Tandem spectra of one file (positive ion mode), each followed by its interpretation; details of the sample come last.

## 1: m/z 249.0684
[177.049,1.00] C9H9N2S+ loss of C3H4O2;[249.070,0.47] C12H13N2O2S+ precursor;[116.050,0.41] C8H6N+;[161.071,0.41] C9H9N2O+ loss of C3H4OS;[143.061,0.26] C9H7N2+;[89.039,0.18] C7H5+;[192.013,0.18] C9H6NO2S+ loss of C3H7N;[55.018,0.16] C3H3O+
[132.045,0.09] C8H6NO+;[222.219,0.09];[177.200,0.08];[53.908,0.07]
ID: Tentatively N#Cc1cc2c(nc1SCCC(=O)O)CCC2 (C12H12N2O2S, [M+H]+). (p = 0.52). Retention time: 1.2 min. CE 53.
Ranked candidates for C12H12N2O2S [M+H]+: N#Cc1cc2c(nc1SCCC(=O)O)CCC2: 52% | not listed: 48%

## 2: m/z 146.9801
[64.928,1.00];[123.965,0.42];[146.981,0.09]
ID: Likely inorganic or metal-containing ion. (p = 0.65). Retention time: 1.3 min. CE 53.

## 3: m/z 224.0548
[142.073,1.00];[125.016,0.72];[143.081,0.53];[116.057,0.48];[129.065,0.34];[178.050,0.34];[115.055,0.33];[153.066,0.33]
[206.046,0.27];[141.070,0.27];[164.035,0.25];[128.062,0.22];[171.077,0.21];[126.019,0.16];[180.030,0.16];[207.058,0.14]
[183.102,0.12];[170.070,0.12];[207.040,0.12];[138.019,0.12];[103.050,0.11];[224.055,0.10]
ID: Composition C12H12ClO2+; not identified further. What was isolated is the M+1 isotope of that ion. Retention time: 1.2 min. CE 53.

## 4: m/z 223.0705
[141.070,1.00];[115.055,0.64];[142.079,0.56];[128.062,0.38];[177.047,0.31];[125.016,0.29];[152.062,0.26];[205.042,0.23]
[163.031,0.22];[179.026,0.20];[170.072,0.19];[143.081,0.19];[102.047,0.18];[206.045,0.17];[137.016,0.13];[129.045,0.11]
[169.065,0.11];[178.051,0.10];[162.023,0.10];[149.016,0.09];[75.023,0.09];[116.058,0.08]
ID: Composition C12H13ClNO+; not identified further. Class: Benzene and substituted derivatives. What was isolated is the M+1 isotope of that ion. (p = 0.97) The spectrum may be mixed. Retention time: 1.2 min. CE 53.

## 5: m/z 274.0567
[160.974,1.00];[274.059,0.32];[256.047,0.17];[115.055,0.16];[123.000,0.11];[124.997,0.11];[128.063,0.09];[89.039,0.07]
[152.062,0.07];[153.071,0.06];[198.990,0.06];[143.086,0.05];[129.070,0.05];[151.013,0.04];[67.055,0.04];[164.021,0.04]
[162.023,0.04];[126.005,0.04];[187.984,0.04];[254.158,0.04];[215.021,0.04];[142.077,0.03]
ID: Best ion formula, uncertain: C13H16Cl2NO+. What was isolated is the M+2 isotope of that ion. Retention time: 1.3 min. CE 53.

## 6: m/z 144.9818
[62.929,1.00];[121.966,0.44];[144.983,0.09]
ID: Likely inorganic or metal-containing ion. (p = 0.80). Retention time: 1.2 min. CE 53.

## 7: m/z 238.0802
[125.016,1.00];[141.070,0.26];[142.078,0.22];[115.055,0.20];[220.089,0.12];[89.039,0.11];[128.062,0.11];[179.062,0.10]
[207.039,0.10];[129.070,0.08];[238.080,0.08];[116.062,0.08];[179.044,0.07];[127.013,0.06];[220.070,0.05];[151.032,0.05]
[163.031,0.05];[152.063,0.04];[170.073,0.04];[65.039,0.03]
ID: Composition C13H15ClNO+; not identified further. What was isolated is the M+2 isotope of that ion. (p = 0.97) The spectrum may be mixed. Retention time: 1.3 min. CE 53.

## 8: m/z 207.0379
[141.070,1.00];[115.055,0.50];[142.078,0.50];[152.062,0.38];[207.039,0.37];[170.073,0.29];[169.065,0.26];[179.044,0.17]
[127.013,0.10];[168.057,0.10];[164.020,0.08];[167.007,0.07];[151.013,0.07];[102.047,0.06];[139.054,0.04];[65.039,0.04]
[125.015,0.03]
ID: Composition C12H10ClO+; not identified further. What was isolated is the M+2 isotope of that ion. (p = 0.97). Retention time: 1.2 min. CE 53.

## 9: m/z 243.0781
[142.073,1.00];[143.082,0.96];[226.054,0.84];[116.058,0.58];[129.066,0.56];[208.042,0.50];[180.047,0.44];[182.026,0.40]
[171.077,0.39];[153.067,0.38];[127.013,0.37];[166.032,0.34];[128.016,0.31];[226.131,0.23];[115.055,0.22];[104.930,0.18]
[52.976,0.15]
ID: Neutral losses: NH3 to 226.054, H2O + NH3 to 208.042. Retention time: 1.2 min. CE 53.

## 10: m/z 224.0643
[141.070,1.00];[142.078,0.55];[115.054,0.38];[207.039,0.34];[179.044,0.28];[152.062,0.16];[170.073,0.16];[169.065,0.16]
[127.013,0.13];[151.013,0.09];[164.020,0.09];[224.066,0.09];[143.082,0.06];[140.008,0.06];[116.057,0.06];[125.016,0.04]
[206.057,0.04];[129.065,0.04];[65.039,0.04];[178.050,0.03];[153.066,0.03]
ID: Tentatively Dehydronorketamine, NC1(c2ccccc2Cl)CCC=CC1=O (C12H12ClNO, [M+H]+). Class: Benzene and substituted derivatives. What was isolated is the M+2 isotope of that ion. (p = 0.64). Retention time: 1.2 min. CE 53.

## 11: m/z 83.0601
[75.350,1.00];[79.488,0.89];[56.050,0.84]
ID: Composition C4H7N2+; not identified further. A better scan would help confirm this. Much of the strong signal is not assigned to this ion. Retention time: 1.2 min. CE 53.

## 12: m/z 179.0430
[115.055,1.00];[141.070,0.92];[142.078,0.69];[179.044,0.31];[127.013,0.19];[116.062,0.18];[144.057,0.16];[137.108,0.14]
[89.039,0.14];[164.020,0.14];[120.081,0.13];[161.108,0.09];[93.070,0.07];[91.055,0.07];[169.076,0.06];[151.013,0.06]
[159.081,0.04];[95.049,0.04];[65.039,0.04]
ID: Unknown. Retention time: 1.2 min. CE 53.

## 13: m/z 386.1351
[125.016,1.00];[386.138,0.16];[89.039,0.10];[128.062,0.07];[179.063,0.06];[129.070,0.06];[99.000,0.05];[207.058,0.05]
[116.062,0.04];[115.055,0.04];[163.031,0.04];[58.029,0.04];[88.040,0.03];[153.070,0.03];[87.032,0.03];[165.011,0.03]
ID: Formula candidates: C17H25NO7P+, score 0.61; C18H25ClNO6+, score 0.11. If right, neutral C17H24NO7P, [M+H]+. Assuming C17H25NO7P+: fragment formulas: 129.070 C10H9+, 89.039 C7H5+. Retention time: 1.2 min. CE 53.

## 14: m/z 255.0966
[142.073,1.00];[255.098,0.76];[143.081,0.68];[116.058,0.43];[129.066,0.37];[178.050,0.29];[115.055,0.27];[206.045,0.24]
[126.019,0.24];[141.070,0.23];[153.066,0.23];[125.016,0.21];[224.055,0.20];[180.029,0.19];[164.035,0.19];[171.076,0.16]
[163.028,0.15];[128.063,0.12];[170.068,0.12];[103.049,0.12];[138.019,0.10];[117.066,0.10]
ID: Neutral losses: CH5N to 224.055, C3H9NO2 to 164.035. Retention time: 1.2 min. CE 53.

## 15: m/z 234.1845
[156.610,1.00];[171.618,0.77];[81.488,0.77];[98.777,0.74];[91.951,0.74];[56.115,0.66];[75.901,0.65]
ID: Best ion formula, uncertain: C15H24NO+. A better scan would help confirm this. Much of the strong signal is not assigned to this ion. Retention time: 1.3 min. CE 53.

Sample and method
Organism or sample type: Rattus norvegicus
Acquired on: Thermo Q Exactive Orbitrap
Treatment: vehicle (saline)
Time: 3 weeks treatment
Health: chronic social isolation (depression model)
Material: serum
Run details: group: Chronic social isolation
Dataset: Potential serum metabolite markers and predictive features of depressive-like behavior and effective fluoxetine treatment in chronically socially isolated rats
